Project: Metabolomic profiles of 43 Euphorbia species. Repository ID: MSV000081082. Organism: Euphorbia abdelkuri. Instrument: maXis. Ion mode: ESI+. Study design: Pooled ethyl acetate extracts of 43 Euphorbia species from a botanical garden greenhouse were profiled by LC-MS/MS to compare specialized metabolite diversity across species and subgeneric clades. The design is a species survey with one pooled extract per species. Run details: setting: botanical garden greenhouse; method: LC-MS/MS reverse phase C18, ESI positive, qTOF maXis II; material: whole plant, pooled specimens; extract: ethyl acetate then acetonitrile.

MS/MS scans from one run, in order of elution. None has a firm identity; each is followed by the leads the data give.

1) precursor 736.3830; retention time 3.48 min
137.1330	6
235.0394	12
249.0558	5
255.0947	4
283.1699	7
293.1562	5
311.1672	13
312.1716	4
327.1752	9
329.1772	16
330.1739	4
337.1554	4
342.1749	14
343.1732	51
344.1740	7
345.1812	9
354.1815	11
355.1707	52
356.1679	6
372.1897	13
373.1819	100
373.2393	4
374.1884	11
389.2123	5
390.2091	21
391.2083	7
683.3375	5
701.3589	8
Tentative formulas, best first: C36H59NNaO13+ (score 0.10, explains 90%); C33H58N3O15+ (score 0.10, explains 90%).

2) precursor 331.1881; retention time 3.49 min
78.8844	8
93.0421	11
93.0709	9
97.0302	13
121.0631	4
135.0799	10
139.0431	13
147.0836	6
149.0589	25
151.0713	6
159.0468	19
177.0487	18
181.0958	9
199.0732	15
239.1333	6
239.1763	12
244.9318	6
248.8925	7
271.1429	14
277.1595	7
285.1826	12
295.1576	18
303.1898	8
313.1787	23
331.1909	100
Mass differences fit CH2O2 to 285.1826. Small ions: 135.0799 C9H11O+.

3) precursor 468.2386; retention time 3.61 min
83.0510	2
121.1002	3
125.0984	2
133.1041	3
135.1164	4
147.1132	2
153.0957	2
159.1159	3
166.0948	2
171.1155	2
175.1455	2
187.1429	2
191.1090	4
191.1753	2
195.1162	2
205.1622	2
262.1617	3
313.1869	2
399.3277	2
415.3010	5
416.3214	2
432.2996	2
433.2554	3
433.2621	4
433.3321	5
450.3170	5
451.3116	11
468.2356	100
Small ions: 171.1155 C13H15+, 159.1159 C12H15+, 135.1164 C10H15+.

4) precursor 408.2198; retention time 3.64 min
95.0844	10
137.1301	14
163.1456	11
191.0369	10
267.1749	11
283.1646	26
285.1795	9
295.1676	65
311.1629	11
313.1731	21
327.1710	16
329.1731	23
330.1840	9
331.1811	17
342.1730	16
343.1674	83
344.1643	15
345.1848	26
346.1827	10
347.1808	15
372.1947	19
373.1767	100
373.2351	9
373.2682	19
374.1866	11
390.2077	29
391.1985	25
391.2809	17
Mass differences fit H2O to 390.2077. Small ions: 95.0844 C7H11+.

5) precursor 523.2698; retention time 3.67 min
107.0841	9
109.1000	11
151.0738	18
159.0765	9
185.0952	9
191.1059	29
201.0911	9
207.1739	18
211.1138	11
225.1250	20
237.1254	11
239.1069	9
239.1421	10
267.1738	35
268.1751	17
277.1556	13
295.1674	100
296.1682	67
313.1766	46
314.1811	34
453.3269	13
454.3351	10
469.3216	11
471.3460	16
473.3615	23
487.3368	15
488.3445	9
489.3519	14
Small ions: 109.1000 C8H13+, 107.0841 C8H11+.

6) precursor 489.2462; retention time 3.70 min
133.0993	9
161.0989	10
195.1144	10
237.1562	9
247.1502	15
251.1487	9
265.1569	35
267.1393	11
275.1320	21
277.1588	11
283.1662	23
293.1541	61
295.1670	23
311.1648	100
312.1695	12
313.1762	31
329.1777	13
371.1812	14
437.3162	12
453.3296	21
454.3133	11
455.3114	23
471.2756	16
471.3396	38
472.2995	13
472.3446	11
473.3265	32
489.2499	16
Ion formula probably C27H37O8+.

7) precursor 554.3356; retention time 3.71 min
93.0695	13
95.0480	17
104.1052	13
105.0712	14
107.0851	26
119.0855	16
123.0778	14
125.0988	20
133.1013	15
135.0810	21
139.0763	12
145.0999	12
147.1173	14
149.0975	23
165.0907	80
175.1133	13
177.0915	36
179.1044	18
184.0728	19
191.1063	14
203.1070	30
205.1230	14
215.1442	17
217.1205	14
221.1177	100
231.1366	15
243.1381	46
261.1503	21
Small ions: 145.0999 C11H13+, 107.0851 C8H11+, 93.0695 C7H9+.

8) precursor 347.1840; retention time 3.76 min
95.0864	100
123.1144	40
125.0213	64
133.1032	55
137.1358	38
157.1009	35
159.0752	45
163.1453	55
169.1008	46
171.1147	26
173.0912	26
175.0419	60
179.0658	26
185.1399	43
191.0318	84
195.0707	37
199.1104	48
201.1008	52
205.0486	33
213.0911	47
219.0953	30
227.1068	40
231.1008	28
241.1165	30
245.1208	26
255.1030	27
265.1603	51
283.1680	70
Ion formula probably C20H27O5+. Much of the strong signal is not assigned to this ion.

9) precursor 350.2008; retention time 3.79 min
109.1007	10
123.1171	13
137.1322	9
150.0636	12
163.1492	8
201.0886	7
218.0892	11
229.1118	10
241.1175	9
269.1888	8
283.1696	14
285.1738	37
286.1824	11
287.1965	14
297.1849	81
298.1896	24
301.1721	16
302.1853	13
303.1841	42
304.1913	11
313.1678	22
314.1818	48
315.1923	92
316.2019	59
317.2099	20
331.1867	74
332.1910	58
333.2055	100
Mass differences fit H2O to 332.1910. Small ions: 137.1322 C10H17+, 109.1007 C8H13+.

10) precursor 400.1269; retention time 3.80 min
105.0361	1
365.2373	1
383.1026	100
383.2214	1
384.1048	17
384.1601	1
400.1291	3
Tentative formulas, best first: C18H23N3NaO4S+ (score 0.19, explains 60%); C18H21F3N3O2S+ (score 0.17, explains 60%).

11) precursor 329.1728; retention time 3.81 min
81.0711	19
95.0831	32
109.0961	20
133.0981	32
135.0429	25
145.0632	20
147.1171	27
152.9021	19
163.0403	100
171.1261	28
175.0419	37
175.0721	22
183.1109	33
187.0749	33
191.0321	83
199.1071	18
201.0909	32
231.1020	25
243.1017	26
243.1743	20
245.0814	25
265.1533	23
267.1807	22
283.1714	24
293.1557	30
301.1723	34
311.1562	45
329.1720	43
C20H25O4+; most likely C20H24O4 as [M+H]+. No structure assigned.

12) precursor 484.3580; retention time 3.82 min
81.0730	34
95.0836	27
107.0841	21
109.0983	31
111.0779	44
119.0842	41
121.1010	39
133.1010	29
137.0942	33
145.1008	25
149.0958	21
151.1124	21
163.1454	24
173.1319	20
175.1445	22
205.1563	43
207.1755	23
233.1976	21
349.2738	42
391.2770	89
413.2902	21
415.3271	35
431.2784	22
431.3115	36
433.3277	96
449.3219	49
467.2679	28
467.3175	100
Mass differences fit H2O + NH3 to 449.3219. Small ions: 173.1319 C13H17+, 149.0958 C10H13O+, 145.1008 C11H13+, 133.1010 C10H13+, 119.0842 C9H11+, 107.0841 C8H11+.

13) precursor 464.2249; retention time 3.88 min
137.1366	9
175.0387	16	C10H7O3+
175.1483	13
189.0523	9
195.1240	3
195.1379	3
241.1948	5
269.1887	3
285.1857	23
295.1683	20	C20H23O2+ loss of C4H11NO6
296.1777	3
303.0511	3
313.1799	100	C23H23N+•
314.1797	14	C12H28NO8+ loss of C12H6
331.1861	6
401.2679	3
401.3056	5
411.2889	8
428.2829	3
429.2583	9
429.2979	17
430.3126	4
446.2943	6
447.1971	3
447.2664	9
447.3082	27
448.3207	8
464.2289	12	C24H34NO8+ (precursor)
Ion formula probably C24H34NO8+.

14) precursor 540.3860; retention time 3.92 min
95.0843	15	C7H11+
107.0855	16	C8H11+
109.0994	19	C8H13+
119.0840	15	C9H11+
121.1021	15
123.0774	10
123.1167	11	C9H15+
133.1008	20	C10H13+
135.1160	18	C10H15+
141.0903	13	C8H13O2+
147.1159	11	C11H15+
151.1103	15	C10H15O+
159.1165	14	C12H15+
173.1338	13
175.1474	17	C13H19+
187.1489	10
189.1639	45
191.1418	11	C13H19O+
203.1786	10	C15H23+
207.1732	86	C14H23O+
208.1737	10
215.1764	12
471.3427	16
472.3496	12
488.3419	18
489.3527	100
490.3564	17
540.3859	29	C30H54NO7+ (precursor)
C30H54NO7+; most likely C30H50O7 as [M+NH4]+. No structure assigned.

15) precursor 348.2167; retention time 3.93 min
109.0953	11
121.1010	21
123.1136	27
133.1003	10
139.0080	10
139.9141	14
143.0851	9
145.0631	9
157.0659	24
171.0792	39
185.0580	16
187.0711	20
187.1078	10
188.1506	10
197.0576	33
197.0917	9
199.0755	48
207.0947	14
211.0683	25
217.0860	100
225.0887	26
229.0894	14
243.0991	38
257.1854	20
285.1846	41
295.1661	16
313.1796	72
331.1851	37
Ion formula probably C20H30NO4+.

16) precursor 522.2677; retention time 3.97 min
109.1013	2
191.1069	3
207.1174	3
209.1321	2
211.1104	5	C15H15O+
225.1285	5
237.1255	4
239.1054	3
249.1593	3
253.1214	4
267.1747	16
268.1781	3
277.1566	10	C20H21O+
283.1671	4
285.1834	5	C19H25O2+
295.1672	55	C20H23O2+
296.1698	7
311.1639	4
313.1781	100	C20H25O3+
314.1842	12
337.1771	3
355.1867	4	C22H27O4+ loss of C5H13NO5
453.3332	3
469.3300	5
471.3474	3
487.3398	10
505.3202	4
505.3484	4
Ion formula probably C27H40NO9+.

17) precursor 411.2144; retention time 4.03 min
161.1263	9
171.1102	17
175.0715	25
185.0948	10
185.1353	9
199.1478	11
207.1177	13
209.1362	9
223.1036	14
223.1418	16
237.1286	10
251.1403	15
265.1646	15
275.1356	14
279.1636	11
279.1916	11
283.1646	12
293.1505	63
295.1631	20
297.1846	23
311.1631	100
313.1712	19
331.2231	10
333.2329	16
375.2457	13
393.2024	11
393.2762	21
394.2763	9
Ion formula probably C25H31O5+.

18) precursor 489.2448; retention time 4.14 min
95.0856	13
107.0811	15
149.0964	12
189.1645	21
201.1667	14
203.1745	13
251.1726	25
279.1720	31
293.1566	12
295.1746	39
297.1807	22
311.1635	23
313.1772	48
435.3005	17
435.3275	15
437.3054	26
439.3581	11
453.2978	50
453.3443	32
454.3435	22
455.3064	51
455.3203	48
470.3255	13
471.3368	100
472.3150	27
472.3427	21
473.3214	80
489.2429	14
Small ions: 107.0811 C3H11N2O2+, 95.0856 C7H11+.

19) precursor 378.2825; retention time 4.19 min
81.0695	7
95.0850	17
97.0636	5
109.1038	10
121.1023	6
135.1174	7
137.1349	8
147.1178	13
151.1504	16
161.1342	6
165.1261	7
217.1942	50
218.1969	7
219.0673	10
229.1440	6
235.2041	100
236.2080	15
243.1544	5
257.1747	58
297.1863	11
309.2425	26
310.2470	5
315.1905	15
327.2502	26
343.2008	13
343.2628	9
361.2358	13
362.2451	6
Small ions: 95.0850 C7H11+, 81.0695 C6H9+. Tentative formulas, best first: C19H40NO6+ (score 0.15, explains 37%).
